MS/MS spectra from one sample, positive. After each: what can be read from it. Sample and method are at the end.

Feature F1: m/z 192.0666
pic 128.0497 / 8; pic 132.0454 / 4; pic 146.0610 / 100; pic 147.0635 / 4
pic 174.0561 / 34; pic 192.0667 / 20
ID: Likely (2-oxo-2,3-dihydro-1H-indol-3-yl)acetic acid, O=C(O)CC1C(O)=Nc2ccccc21 (C10H9NO3, [M+H]+). Likely class: Indoles and derivatives. Estimated probability 0.78. Retention time: 128 s.
Assigned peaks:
128.0497: C9H6N+ (loss of CH2O2 + H2O)
146.0610: C9H8NO+ (loss of CH2O2)
174.0561: C10H8NO2+ (loss of H2O)
192.0667: C10H10NO3+ precursor
Structure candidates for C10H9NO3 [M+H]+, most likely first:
(2-oxo-2,3-dihydro-1H-indol-3-yl)acetic acid, O=C(O)CC1C(O)=Nc2ccccc21 0.78
4-hydroxy-1,2-dihydroquinoline-2-carboxylic acid, O=C(O)C1C=C(O)c2ccccc2N1 0.03
other 0.19

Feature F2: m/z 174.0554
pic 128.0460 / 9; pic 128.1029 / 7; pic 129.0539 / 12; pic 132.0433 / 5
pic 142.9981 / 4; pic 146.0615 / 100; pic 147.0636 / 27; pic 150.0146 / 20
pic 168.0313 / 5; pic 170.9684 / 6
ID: The ion is C10H8NO2+. This scan alone may not settle the call. Retention time: 129 s.

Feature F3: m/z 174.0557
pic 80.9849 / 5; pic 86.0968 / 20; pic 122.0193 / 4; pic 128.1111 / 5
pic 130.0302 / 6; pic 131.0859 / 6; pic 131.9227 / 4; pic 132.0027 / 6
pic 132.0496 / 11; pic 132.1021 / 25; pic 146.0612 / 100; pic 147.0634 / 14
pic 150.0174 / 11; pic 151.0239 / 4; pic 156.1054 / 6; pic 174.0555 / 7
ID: C10H8NO2+; most likely C10H7NO2 as [M+H]+. No structure assigned. This scan alone may not settle the call. Estimated probability 0.81. Retention time: 130 s.
Assigned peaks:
146.0612: C9H8NO+ (loss of CO)
174.0555: C10H8NO2+ precursor

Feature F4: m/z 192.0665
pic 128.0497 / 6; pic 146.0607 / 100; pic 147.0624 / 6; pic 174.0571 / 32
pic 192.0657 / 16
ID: Likely (2-oxo-2,3-dihydro-1H-indol-3-yl)acetic acid, O=C(O)CC1C(O)=Nc2ccccc21 (C10H9NO3, [M+H]+). Estimated probability 0.78. Retention time: 130 s.
Assigned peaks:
128.0497: C9H6N+ (loss of CH2O2 + H2O)
146.0607: C9H8NO+ (loss of CH2O2)
192.0657: C10H10NO3+ precursor
Structure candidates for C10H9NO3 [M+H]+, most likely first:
(2-oxo-2,3-dihydro-1H-indol-3-yl)acetic acid, O=C(O)CC1C(O)=Nc2ccccc21 0.78
4-hydroxy-1,2-dihydroquinoline-2-carboxylic acid, O=C(O)C1C=C(O)c2ccccc2N1 0.03
other 0.19

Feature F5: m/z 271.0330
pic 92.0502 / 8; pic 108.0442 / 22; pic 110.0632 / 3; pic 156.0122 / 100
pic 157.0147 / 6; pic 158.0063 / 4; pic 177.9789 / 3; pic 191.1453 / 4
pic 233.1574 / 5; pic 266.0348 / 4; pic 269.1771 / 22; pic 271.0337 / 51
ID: Tentatively sulfamethizole, Cc1nnc(NS(=O)(=O)c2ccc(N)cc2)s1 (C9H10N4O2S2, [M+H]+). Likely class: Benzene and substituted derivatives. This scan alone may not settle the call. Estimated probability 0.53. Retention time: 131 s.
Assigned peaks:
92.0502: C6H6N+
108.0442: C6H6NO+
156.0122: C6H6NO2S+
271.0337: C9H11N4O2S2+ precursor
Structure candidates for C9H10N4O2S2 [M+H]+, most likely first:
sulfamethizole, Cc1nnc(NS(=O)(=O)c2ccc(N)cc2)s1 0.53
other 0.47

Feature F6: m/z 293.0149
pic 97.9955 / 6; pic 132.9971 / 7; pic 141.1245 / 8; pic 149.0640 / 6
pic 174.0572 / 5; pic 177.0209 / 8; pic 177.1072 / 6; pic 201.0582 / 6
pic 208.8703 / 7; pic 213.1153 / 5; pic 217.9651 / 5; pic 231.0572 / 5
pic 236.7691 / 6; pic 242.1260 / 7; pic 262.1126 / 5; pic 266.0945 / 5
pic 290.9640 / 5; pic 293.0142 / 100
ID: Tentative composition C9H10N4NaO2S2+. This scan alone may not settle the call. Retention time: 134 s.

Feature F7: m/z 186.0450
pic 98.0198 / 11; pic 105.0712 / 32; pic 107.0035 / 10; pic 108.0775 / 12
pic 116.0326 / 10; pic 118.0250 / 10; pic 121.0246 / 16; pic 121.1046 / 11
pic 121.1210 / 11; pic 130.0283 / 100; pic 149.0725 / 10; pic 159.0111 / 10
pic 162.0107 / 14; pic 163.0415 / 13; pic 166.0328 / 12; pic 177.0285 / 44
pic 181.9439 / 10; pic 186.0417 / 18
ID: No confident match or formula. Retention time: 137 s.

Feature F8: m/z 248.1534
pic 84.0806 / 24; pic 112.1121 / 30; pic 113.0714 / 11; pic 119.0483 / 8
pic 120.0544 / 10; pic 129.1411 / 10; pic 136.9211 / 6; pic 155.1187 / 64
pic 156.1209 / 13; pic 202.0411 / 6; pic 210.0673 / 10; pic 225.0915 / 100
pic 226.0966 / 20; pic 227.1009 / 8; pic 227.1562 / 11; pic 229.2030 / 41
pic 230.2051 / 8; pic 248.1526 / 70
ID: Low-mass fragments fit 155.1187 C8H15N2O+, 113.0714 C5H9N2O+, 112.1121 C7H14N+, 84.0806 C5H10N+. Retention time: 138 s.

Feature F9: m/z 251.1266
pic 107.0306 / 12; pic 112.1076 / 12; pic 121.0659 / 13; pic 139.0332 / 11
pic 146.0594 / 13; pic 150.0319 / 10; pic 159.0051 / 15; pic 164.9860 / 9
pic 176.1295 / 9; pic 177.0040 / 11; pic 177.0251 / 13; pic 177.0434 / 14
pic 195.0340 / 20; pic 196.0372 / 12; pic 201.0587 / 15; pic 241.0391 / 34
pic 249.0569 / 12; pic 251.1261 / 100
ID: Tentative composition C12H20NaO4+. This scan alone may not settle the call. Some main peaks are unassigned, so the spectrum may be mixed. Retention time: 138 s.

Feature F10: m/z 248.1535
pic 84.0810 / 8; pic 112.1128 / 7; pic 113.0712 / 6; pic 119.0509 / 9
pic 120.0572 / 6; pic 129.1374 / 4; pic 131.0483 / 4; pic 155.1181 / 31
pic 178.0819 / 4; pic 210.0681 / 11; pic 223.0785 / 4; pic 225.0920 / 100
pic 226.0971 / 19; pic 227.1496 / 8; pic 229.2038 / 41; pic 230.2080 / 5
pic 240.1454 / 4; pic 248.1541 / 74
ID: Low-mass fragments fit 113.0712 C5H9N2O+, 112.1128 C7H14N+, 84.0810 C5H10N+. Retention time: 140 s.

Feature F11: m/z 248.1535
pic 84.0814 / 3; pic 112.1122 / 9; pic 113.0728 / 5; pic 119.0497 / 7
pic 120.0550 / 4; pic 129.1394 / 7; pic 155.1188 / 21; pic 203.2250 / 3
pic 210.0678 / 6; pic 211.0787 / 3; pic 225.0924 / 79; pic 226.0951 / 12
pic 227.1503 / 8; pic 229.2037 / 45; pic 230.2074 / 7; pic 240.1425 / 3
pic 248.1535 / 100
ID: Low-mass fragments fit 155.1188 C8H15N2O+, 129.1394 C7H17N2+, 112.1122 C7H14N+. Retention time: 141 s.

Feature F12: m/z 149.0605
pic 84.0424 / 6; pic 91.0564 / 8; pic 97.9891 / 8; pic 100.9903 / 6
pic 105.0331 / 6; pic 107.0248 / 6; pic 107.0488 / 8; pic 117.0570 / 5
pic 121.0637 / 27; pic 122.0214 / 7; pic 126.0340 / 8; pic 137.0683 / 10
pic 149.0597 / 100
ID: C9H9O2+; most likely C9H8O2 as [M+H]+. No structure assigned. Retention time: 142 s.

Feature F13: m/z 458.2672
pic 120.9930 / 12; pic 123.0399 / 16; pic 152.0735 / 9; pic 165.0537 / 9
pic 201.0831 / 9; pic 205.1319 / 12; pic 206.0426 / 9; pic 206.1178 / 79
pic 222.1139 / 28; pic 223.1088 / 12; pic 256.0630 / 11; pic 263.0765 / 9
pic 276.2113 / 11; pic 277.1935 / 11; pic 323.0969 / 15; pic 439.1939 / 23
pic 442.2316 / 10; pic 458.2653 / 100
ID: C25H36N3O5+; most likely C25H35N3O5 as [M+H]+. No structure assigned. Likely class: Phenols. This scan alone may not settle the call. Estimated probability 0.89. Retention time: 143 s.
Assigned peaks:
123.0399: C2H7N2O4+
165.0537: C9H9O3+
206.1178: C12H16NO2+
222.1139: C12H16NO3+
223.1088: C11H15N2O3+
277.1935: C21H25+
442.2316: C24H32N3O5+ (loss of CH4)
458.2653: C25H36N3O5+ precursor
Structure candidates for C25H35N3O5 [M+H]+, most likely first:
O=C(CCc1ccc(O)c(O)c1)NCCCCNCCCNC(=O)CCc1cccc(O)c1 (in silico) 0.13
O=C(CCc1ccc(O)c(O)c1)NCCCCNCCCNC(=O)CCc1ccc(O)cc1 (in silico) 0.03
other 0.84

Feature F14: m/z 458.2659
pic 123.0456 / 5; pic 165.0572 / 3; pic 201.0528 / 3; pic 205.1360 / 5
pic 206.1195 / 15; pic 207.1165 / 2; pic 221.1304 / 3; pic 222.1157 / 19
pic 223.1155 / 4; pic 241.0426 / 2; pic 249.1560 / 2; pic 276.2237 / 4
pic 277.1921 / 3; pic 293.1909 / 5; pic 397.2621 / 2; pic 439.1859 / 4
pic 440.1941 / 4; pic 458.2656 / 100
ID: C25H36N3O5+; most likely C25H35N3O5 as [M+H]+. No structure assigned. This scan alone may not settle the call. Estimated probability 0.91. Retention time: 144 s.
Assigned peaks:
207.1165: C16H15+
277.1921: C16H25N2O2+
293.1909: C21H25O+
458.2656: C25H36N3O5+ precursor
Structure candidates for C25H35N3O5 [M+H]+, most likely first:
O=C(CCc1ccc(O)c(O)c1)NCCCCNCCCNC(=O)CCc1cccc(O)c1 (in silico) 0.14
O=C(CCc1ccc(O)c(O)c1)NCCCCNCCCNC(=O)CCc1ccc(O)cc1 (in silico) 0.03
other 0.83

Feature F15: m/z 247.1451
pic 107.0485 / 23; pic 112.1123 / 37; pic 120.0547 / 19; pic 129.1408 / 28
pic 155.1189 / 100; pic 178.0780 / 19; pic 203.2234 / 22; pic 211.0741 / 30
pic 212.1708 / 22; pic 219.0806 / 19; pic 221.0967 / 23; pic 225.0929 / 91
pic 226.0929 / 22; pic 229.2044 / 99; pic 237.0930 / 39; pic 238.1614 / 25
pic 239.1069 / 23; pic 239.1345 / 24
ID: Tentative composition C14H19N2O2+. This scan alone may not settle the call. Some main peaks are unassigned, so the spectrum may be mixed. Retention time: 146 s.

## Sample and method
Species: Homo sapiens
MS platform: impact
This injection: time: day 18; clinical group: healthy; extract: ethanol-water (9:1); method: C18 reverse phase, ESI positive, Maxis Impact HD; material: feces
Project: Malawi Legume Study
